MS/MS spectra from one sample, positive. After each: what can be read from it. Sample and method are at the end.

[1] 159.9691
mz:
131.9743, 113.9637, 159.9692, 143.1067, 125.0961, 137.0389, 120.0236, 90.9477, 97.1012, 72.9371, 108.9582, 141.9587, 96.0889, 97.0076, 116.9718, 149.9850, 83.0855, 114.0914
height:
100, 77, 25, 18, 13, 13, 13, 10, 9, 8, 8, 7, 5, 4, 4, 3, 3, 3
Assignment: Reads as inorganic or metal-containing ion. Eluted at 35.5 min.

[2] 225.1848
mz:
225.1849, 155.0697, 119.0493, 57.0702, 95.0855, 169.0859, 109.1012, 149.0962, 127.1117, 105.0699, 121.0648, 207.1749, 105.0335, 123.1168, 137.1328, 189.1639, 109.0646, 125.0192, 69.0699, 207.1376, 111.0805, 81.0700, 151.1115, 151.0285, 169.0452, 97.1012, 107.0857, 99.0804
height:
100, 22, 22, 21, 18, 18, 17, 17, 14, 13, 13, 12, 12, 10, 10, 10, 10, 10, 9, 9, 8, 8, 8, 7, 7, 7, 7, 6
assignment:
C14H25O2+ (precursor), -, -, C4H9+, C7H11+, -, C8H13+, -, C8H15O+, C8H9+, C8H9O+, C14H23O+, -, C9H15+, C10H17+, C14H21+, C7H9O+, -, C5H9+, -, C7H11O+, C6H9+, C10H15O+, -, -, C7H13+, C8H11+, C6H11O+
Assignment: Composition C14H25O2+; not identified further. Eluted at 35.5 min.

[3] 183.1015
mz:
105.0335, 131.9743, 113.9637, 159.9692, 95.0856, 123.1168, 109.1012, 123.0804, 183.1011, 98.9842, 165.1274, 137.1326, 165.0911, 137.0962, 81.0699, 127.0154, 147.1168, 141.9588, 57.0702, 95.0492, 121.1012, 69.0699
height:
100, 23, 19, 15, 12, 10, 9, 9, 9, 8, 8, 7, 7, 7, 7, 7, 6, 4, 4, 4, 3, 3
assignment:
C7H5O+, -, -, -, C7H11+, -, C8H13+, C8H11O+, C10H15O3+ (precursor), -, -, -, C10H13O2+, C9H13O+, C6H9+, -, -, -, -, -, -, -
Assignment: C10H15O3+; most likely C10H14O3 as [M+H]+. No structure assigned. Eluted at 35.5 min.

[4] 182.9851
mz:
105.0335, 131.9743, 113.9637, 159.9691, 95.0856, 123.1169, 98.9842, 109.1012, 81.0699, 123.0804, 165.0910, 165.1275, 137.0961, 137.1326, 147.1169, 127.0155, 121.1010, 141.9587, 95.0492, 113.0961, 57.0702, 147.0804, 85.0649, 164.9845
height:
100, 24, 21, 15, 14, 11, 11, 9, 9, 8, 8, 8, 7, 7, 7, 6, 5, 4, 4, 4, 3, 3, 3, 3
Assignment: Not annotated. Eluted at 35.5 min.

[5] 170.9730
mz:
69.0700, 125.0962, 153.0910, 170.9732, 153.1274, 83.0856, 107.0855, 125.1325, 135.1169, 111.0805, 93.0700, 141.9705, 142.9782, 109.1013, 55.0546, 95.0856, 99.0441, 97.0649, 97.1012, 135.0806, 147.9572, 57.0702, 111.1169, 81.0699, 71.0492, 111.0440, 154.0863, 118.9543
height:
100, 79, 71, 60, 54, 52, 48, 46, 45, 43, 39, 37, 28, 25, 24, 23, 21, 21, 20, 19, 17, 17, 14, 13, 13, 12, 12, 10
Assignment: Precursor loses CO to 142.9782. Eluted at 35.5 min.

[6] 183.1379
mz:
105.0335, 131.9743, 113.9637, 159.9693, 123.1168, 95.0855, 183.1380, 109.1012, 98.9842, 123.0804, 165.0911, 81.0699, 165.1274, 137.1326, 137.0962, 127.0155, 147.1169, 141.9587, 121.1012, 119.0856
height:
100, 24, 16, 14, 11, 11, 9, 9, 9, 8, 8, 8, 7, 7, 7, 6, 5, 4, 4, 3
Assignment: C11H19O2+; most likely C11H18O2 as [M+H]+. No structure assigned. Much of the strong signal is not assigned to this ion. Eluted at 35.5 min.

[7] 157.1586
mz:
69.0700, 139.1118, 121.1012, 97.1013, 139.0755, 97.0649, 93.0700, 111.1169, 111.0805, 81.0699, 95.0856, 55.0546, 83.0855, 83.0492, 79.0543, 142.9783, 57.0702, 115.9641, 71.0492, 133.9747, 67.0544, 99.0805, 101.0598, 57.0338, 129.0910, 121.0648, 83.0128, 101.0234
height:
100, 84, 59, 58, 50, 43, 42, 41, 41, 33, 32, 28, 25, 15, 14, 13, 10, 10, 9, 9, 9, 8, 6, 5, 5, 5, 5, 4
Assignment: C10H21O+; most likely C10H20O as [M+H]+. No structure assigned. Eluted at 35.5 min.

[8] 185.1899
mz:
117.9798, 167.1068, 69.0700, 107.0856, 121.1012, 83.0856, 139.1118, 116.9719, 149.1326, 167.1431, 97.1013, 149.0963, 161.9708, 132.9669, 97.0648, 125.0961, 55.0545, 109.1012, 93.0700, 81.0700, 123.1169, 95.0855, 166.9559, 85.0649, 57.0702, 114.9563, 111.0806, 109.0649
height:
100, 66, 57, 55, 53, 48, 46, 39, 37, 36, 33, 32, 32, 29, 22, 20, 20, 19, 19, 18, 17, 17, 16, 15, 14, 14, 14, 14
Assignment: C12H25O+; most likely C12H24O as [M+H]+. No structure assigned. Much of the strong signal is not assigned to this ion. Eluted at 35.5 min.

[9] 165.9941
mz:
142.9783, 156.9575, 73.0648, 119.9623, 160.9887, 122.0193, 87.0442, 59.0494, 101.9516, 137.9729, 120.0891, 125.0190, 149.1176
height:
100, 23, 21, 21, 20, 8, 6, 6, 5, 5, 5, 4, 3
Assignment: No annotation. Eluted at 35.5 min.

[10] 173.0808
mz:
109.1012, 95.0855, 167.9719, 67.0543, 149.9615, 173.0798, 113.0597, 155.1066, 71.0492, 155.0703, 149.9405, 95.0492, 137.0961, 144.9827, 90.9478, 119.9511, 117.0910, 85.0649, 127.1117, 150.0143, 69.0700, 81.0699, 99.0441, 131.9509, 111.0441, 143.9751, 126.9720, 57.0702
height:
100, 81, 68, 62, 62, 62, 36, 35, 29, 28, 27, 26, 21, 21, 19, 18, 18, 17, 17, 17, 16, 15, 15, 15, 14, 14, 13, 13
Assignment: C8H13O4+; most likely C8H12O4 as [M+H]+. No structure assigned. Eluted at 35.5 min.

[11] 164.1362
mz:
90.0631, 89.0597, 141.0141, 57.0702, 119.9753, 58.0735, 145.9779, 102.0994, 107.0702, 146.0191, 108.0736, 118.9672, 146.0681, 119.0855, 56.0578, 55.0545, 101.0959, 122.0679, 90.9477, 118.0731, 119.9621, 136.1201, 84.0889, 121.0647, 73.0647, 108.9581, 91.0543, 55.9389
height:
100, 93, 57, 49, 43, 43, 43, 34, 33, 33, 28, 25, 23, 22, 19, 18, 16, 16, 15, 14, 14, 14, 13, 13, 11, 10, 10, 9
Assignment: Precursor loses C4H8 to 108.0736. Eluted at 35.6 min.

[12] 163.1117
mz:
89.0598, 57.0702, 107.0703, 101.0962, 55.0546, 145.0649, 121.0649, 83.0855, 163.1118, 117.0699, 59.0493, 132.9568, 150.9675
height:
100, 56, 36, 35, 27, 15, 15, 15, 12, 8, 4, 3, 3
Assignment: Composition C11H15O+; not identified further. Eluted at 35.6 min.

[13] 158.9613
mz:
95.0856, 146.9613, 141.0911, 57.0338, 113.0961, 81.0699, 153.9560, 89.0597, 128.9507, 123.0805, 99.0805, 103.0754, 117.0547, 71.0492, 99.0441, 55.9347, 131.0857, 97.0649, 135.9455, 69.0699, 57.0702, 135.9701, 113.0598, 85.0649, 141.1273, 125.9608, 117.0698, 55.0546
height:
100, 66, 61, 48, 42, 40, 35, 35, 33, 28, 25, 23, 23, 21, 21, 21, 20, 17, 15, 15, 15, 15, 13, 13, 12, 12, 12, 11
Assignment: Precursor loses CH2O to 128.9507. Eluted at 35.6 min.

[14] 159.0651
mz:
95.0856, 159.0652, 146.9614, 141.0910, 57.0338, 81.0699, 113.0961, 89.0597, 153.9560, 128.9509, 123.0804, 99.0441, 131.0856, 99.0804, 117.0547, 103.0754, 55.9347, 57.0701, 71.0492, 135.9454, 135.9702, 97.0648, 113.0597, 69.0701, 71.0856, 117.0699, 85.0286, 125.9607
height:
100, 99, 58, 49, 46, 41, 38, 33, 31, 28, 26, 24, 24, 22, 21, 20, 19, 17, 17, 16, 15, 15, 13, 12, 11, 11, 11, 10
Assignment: Composition C7H11O4+; not identified further. May be an in-source fragment. Eluted at 35.6 min.

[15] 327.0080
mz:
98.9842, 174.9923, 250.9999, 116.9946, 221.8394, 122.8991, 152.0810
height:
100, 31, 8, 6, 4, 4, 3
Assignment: Best ion formula, uncertain: C9H19Cl3O4P+. Likely class: Organic phosphoric acids and derivatives. Eluted at 35.6 min.
Structure candidates for C9H18Cl3O4P [M+H]+, most likely first: Tris(1-chloro-2-propyl)phosphate, CC(CCl)OP(=O)(OC(C)CCl)OC(C)CCl, p=0.30; Tris(2-chloropropyl) phosphate, CC(Cl)COP(=O)(OCC(C)Cl)OCC(C)Cl, p=0.04; not listed, p=0.66

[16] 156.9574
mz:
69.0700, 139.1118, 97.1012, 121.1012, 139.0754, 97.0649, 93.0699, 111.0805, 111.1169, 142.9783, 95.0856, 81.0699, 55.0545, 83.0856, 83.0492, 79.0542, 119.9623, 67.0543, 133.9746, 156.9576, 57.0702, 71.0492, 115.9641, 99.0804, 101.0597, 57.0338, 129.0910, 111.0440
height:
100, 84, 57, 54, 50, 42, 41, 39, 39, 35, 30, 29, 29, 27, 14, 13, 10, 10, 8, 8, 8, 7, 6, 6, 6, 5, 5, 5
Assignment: Unassigned. Eluted at 35.6 min.

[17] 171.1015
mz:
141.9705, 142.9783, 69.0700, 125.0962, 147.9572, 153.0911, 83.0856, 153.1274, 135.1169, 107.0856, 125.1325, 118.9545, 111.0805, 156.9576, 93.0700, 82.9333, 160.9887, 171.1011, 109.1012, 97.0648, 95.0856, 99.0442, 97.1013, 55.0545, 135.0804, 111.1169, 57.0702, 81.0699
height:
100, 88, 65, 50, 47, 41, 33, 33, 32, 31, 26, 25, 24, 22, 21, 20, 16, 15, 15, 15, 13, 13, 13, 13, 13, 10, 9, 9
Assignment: C9H15O3+; most likely C9H14O3 as [M+H]+. No structure assigned. Eluted at 35.7 min.

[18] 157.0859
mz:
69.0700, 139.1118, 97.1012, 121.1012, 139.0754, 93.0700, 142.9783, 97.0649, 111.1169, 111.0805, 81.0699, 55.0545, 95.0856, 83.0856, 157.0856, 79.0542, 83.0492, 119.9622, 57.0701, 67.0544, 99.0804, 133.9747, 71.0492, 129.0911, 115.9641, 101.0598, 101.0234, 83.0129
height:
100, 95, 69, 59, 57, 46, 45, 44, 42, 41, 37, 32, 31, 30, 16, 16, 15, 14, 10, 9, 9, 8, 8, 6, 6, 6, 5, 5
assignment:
C5H9+, -, -, -, C8H11O2+, C7H9+, -, C6H9O+, -, C7H11O+, C6H9+, C4H7+, C7H11+, C6H11+, C8H13O3+ (precursor), C6H7+, C5H7O+, -, C4H9+, C5H7+, C6H11O+, -, C4H7O+, C7H13O2+, -, C5H9O2+, C4H5O3+, C4H3O2+
Assignment: C8H13O3+; most likely C8H12O3 as [M+H]+. No structure assigned. Eluted at 35.7 min.

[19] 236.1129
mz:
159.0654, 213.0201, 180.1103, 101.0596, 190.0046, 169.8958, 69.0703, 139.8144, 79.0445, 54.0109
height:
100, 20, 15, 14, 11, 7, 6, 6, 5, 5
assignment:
C7H11O4+, -, -, C5H9O2+, -, -, C5H9+, -, -, -
Assignment: Tentatively triacetin, CC(=O)OCC(COC(C)=O)OC(C)=O or a related isomer (C9H14O6, [M+NH4]+). Eluted at 35.7 min.
Structure candidates for C9H14O6 [M+NH4]+, most likely first: triacetin, CC(=O)OCC(COC(C)=O)OC(C)=O, p=0.43; 1,1-diacetyloxypropan-2-yl acetate, CC(=O)OC(C)C(OC(C)=O)OC(C)=O, p=0.08; not listed, p=0.49

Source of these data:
Listed for the study as a whole: Synechococcus, environmental samples
Mass spectrometer: Q Exactive HF
Preparation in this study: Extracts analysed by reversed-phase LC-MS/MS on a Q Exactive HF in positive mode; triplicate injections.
Method: positive mode LC-MS/MS, Q Exactive HF
Material: algae extract
Dataset: DOM Interlab-LCMS 2021 - Lab24
Accession: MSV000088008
